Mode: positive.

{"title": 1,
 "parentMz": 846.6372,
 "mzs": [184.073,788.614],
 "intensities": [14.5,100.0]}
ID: C50H89NO7P+; most likely C50H88NO7P as [M+H]+. No structure assigned. Estimated probability 0.75. tR 7.4 min.
Assigned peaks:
184.073 C5H15NO4P+
788.614 C48H85O6P+•

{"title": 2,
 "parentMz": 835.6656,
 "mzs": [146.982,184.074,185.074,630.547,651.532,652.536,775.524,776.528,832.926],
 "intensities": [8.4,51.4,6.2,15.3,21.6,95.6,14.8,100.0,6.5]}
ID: Best ion formula, uncertain: C49H92N2O6P+. tR 7.1 min.

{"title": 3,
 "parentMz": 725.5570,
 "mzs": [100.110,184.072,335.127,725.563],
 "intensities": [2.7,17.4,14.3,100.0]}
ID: Best ion formula, uncertain: C41H78N2O6P+. A better scan would help confirm this. tR 5.0 min.

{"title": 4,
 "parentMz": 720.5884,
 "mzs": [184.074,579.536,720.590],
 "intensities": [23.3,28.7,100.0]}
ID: Likely the lipid PC O-32:0 (C40H82NO7P, [M+H]+). Estimated probability 0.82. tR 7.1 min.
Assigned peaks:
184.074 C5H15NO4P+
579.536 C37H71O4+
720.590 precursor

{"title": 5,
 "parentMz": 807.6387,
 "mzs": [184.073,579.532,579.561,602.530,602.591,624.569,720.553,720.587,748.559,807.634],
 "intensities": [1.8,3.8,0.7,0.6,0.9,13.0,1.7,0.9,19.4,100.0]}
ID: The ion is C45H89N2NaO6P+. tR 7.3 min.

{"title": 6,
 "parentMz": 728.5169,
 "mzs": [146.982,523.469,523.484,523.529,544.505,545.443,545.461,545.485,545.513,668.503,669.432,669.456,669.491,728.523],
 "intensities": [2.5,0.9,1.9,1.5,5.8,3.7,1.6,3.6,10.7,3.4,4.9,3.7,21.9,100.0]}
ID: Best ion formula, uncertain: C38H76NNaO8P+. This spectrum alone may not be enough to confirm it. Estimated probability 0.50. tR 6.0 min.
Assigned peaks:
146.982 C2H5NaO4P+
545.461 C35H61O4+
545.513 C33H69O5+
669.491 C38H70O7P+
728.523 precursor

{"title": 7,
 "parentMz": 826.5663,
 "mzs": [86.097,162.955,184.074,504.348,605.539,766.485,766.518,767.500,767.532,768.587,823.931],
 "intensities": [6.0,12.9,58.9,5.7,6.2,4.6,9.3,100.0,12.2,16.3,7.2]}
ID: Neutral losses: C3H9N to 767.500. Fragments with one fitting formula: 86.097 C5H12N+. Formula: undetermined. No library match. tR 7.4 min.

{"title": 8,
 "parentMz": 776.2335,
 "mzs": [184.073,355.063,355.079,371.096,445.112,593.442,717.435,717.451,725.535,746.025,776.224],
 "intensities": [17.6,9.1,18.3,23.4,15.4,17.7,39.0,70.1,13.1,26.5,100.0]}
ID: Reads as siloxane background ion. A better scan would help confirm this. Estimated probability 0.93. tR 5.5 min.

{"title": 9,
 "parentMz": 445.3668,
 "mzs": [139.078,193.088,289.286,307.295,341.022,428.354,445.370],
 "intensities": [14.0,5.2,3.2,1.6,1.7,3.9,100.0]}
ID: Best ion formula, uncertain: C29H49O3+. This spectrum alone may not be enough to confirm it. tR 5.0 min.

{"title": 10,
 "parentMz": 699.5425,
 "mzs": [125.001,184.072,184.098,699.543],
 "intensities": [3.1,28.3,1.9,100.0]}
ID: Best ion formula, uncertain: C39H76N2O6P+. tR 4.7 min.

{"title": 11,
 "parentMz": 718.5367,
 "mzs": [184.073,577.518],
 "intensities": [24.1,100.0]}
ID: The ion is C39H77NO8P+. A better scan would help confirm this. tR 6.8 min.

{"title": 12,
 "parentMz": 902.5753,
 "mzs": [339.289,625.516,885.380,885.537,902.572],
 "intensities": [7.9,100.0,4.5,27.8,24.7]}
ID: The ion is C47H85NO13P+. A better scan would help confirm this. Estimated probability 0.95. tR 5.3 min.
Assigned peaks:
339.289 C21H39O3+
902.572 precursor

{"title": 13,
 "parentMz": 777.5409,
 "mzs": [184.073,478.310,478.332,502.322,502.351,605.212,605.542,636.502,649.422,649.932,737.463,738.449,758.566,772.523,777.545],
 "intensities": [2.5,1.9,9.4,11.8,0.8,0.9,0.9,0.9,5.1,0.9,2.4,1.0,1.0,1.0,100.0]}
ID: Best ion formula, uncertain: C45H78O8P+. Another ion of the same compound would help confirm this. Estimated probability 0.52. tR 6.3 min.
Assigned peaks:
184.073 C9H12O4+•
502.322 C30H47O4P+•
649.422 C37H62O7P+
777.545 precursor

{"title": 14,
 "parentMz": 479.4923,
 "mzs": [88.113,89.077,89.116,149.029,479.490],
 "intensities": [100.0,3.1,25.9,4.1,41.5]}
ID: Fragments with one fitting formula: 88.113 C5H14N+. Tentative formulas, best first: C31H63N2O+, score 0.33. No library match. tR 5.1 min.

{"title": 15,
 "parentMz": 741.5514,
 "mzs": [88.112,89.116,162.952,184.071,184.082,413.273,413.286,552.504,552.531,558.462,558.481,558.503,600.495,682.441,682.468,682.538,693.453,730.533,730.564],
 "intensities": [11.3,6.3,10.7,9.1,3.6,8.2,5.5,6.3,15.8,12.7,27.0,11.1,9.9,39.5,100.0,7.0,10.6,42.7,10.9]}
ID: Best ion formula, uncertain: C39H79N2NaO7P+. A better scan would help confirm this. tR 5.6 min.

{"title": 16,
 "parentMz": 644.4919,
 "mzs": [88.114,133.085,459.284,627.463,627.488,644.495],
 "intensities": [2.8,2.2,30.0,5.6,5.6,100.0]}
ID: Best ion formula, uncertain: C32H70NO11+. A better scan would help confirm this. Estimated probability 0.63. tR 4.7 min.
Assigned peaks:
459.284 C20H43O11+
644.495 precursor
Chance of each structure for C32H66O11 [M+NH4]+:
CCCCCCCCCCCCOCCOCCOCCOCCOCCOCCOCCOCCOCCOCCO 0.23
none of these 0.77

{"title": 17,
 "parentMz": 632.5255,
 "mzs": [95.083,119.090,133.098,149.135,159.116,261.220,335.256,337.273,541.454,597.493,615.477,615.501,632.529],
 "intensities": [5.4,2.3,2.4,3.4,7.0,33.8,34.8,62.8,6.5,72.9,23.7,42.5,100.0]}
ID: C39H70NO5+; most likely C39H66O5 as [M+NH4]+. No structure assigned. Likely class: Glycerolipids. A better scan would help confirm this. Estimated probability 0.88. tR 6.9 min.
Assigned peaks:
337.273 C21H37O3+
597.493 C39H65O4+
615.501 C39H67O5+
632.529 precursor

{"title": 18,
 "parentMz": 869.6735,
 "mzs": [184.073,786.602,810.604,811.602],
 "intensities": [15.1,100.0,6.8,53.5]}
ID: C49H94N2O8P+; most likely C49H90NO8P as [M+NH4]+. No structure assigned. Estimated probability 0.80. tR 6.9 min.
Assigned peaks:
184.073 C5H15NO4P+
786.602 C44H85NO8P+
810.604 C46H85NO8P+
811.602 C45H84N2O8P+

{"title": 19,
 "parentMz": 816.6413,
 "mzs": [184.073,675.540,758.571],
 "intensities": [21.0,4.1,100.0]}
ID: C46H91NO8P+; most likely C46H90NO8P as [M+H]+. No structure assigned. Likely class: Glycerophospholipids. Estimated probability 0.88. tR 6.4 min.
Assigned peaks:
184.073 C9H12O4+•
758.571 C42H81NO8P+

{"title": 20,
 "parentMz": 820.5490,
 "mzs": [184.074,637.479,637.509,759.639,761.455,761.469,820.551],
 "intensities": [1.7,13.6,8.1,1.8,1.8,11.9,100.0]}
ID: C44H80NNaO9P+; most likely C44H80NO9P as [M+Na]+. No structure assigned. Estimated probability 0.87. tR 4.7 min.
Assigned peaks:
637.479 C41H66O3P+
820.551 precursor

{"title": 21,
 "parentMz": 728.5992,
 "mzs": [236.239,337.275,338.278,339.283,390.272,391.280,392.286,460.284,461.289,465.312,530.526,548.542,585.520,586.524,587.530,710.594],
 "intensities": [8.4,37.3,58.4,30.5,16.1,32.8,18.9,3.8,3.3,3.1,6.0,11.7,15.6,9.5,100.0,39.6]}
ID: C42H82NO8+; most likely C42H81NO8 as [M+H]+. No structure assigned. Likely class: Sphingolipids. Estimated probability 0.87. tR 6.8 min.
Assigned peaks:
236.239 C16H30N+
337.275 C21H37O3+
548.542 C36H70NO2+
587.530 C35H71O6+
710.594 C42H80NO7+

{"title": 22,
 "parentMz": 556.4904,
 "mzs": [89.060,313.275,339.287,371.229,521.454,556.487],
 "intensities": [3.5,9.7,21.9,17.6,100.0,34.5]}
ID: The ion is C33H66NO5+. tR 6.9 min.

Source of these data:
Run type: pooled QC
Method: positive mode
Dataset: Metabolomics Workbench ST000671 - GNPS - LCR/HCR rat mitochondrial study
Tags: Metabolomics Workbench, ST000671, MS analysis
